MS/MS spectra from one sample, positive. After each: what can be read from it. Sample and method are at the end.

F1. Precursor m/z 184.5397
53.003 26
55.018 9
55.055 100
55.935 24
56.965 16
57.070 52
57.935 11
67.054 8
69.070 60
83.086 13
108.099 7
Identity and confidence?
Formula: undetermined. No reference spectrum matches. RT 2.7 min.

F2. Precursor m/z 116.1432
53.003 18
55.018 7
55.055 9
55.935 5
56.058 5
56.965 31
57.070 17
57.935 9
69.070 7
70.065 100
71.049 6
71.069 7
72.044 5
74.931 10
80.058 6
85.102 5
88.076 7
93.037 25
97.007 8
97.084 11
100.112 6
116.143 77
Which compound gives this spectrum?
Neutral losses: C3H9N to 57.070. Fragments with one fitting formula: 100.112 C6H14N+, 57.070 C4H9+. Formula: undetermined. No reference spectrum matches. RT 2.7 min.

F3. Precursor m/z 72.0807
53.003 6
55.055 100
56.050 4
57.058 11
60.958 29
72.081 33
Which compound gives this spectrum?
Composition C4H10N+; not identified further. May be an in-source fragment. RT 2.7 min.
Peaks: 72.081: precursor; 55.055: C4H7+ (NH3 lost)

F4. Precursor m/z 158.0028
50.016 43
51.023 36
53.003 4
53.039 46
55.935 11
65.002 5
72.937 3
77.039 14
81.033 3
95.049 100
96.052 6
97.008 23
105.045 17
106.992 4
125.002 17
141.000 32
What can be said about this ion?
Formula: undetermined. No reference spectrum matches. RT 2.7 min.

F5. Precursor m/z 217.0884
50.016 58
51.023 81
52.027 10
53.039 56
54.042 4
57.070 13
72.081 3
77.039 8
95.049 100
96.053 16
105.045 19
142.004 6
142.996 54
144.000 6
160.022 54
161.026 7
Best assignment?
Fragments with one fitting formula: 95.049 C6H7O+, 57.070 C4H9+, 53.039 C4H5+, 51.023 C4H3+. Formula candidates: C10H17O3S+ 0.13. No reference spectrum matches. RT 2.7 min.

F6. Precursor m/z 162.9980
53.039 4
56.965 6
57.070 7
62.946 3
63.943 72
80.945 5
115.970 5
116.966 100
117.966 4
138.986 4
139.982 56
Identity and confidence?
Reads as inorganic or metal-containing ion. RT 2.7 min.

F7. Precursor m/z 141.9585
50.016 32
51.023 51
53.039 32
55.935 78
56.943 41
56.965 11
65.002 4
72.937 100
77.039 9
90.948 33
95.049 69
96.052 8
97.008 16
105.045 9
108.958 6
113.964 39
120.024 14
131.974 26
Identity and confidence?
Probably not a sample metabolite as such: iron adduct ion, FeC3H4NO2+. RT 2.7 min.

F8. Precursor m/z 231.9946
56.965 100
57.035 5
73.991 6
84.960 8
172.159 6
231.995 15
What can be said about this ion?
Reads as inorganic or metal-containing ion. RT 2.7 min.

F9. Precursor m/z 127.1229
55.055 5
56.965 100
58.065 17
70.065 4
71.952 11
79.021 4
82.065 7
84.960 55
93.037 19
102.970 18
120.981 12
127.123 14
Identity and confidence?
Ion formula probably C7H15N2+. This spectrum alone may not be enough to confirm it. Some main peaks are unassigned, so the spectrum may be mixed. RT 2.7 min.

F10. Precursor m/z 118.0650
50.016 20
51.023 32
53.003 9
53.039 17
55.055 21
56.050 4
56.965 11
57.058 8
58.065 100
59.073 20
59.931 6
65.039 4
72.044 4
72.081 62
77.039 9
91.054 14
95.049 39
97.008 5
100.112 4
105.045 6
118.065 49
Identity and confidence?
Composition C8H8N+; not identified further. RT 2.7 min.

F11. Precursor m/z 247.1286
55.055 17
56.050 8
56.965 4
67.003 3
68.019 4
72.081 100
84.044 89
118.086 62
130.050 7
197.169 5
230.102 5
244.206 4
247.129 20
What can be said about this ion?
Likely gamma-glutamylvaline, CC(C)C(NC(=O)CCC(N)C(=O)O)C(=O)O (C10H18N2O5, [M+H]+). Class: Carboxylic acids and derivatives. RT 2.7 min.
Ranked candidates for C10H18N2O5 [M+H]+: gamma-glutamylvaline, CC(C)C(NC(=O)CCC(N)C(=O)O)C(=O)O 0.70; 2-amino-5-[[(1S)-1-carboxybutyl]amino]-5-oxopentanoic acid, CCCC(NC(=O)CCC(N)C(=O)O)C(=O)O 0.04; not listed 0.26
Peaks: 247.129: precursor; 230.102: C10H16NO5+ (NH3 lost); 130.050: C5H8NO3+; 118.086: C5H12NO2+; 84.044: C4H6NO+; 72.081: C4H10N+ valine immonium; 56.050: C3H6N+; 55.055: C4H7+

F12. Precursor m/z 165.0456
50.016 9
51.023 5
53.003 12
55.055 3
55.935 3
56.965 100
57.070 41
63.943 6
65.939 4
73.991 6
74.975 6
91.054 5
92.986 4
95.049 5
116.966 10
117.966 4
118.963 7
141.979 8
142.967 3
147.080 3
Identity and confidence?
Fragments with one fitting formula: 91.054 C7H7+, 51.023 C4H3+. Formula: undetermined. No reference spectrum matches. RT 2.7 min.

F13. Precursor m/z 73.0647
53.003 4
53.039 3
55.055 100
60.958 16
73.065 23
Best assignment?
Ion C4H9O+, likely [M+H]+ of C4H8O; structure open. RT 2.8 min.
Ranked candidates for C4H8O [M+H]+: Tetrahydrofuran, C1CCOC1 0.34; Butanone, CCC(C)=O 0.08; 2-methylpropanal, CC(C)C=O 0.06; Cyclobutanol, OC1CCC1 0.03; not listed 0.49
Peaks: 73.065: precursor; 55.055: C4H7+ (H2O lost)

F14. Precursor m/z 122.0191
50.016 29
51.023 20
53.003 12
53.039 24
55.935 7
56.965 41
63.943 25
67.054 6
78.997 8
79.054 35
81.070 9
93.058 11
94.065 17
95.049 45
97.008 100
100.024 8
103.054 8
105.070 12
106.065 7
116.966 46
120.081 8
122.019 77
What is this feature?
Fragments with one fitting formula: 51.023 C4H3+. Formula: undetermined. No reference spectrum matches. RT 2.8 min.

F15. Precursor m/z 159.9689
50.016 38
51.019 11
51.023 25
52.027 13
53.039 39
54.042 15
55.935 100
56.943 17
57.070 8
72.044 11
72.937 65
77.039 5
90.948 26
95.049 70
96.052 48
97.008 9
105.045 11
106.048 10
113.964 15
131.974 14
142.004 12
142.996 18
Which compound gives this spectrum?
Probably not a sample metabolite as such: iron adduct ion, FeC3H6NO3+. RT 2.8 min.

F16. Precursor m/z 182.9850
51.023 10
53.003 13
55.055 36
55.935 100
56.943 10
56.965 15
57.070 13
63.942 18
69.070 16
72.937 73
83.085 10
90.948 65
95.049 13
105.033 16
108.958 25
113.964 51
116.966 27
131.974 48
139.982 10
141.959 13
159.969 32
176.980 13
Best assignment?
Reads as inorganic or metal-containing ion. RT 2.8 min.

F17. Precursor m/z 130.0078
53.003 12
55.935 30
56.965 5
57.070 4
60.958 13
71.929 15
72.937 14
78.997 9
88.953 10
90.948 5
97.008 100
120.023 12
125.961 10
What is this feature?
Reads as inorganic or metal-containing ion. RT 2.8 min.

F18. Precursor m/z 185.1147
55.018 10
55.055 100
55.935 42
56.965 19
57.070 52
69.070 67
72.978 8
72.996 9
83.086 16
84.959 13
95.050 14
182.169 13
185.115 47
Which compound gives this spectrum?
Fragments with one fitting formula: 57.070 C4H9+. Formula candidates: C8H18NaO3+ 0.09. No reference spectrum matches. RT 2.8 min.

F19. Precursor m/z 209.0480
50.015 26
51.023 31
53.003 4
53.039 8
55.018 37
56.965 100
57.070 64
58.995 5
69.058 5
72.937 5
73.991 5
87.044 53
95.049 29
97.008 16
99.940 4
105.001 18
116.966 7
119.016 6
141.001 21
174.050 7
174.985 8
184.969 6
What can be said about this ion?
Fragments with one fitting formula: 95.049 C6H7O+, 87.044 C4H7O2+, 57.070 C4H9+, 55.018 C3H3O+, 53.039 C4H5+, 51.023 C4H3+. Formula: undetermined. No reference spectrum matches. RT 2.8 min.

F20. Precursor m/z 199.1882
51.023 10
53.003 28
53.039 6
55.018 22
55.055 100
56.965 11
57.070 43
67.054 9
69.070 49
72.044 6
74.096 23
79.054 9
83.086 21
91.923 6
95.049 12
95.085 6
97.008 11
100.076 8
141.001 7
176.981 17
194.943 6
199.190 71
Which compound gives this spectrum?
Fragments with one fitting formula: 74.096 C4H12N+. Formula: undetermined. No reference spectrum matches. RT 2.9 min.

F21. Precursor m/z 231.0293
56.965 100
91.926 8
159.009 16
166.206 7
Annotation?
Reads as inorganic or metal-containing ion. RT 2.9 min.

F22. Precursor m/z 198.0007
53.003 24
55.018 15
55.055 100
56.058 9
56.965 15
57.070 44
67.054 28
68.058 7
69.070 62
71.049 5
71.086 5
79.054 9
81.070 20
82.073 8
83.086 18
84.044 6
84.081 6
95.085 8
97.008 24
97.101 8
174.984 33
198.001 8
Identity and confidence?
Formula: undetermined. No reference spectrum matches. RT 2.9 min.

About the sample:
Organism: Homo sapiens
Acquired on: Q Exactive
Clinical group: first episode psychosis
Material: plasma
Study: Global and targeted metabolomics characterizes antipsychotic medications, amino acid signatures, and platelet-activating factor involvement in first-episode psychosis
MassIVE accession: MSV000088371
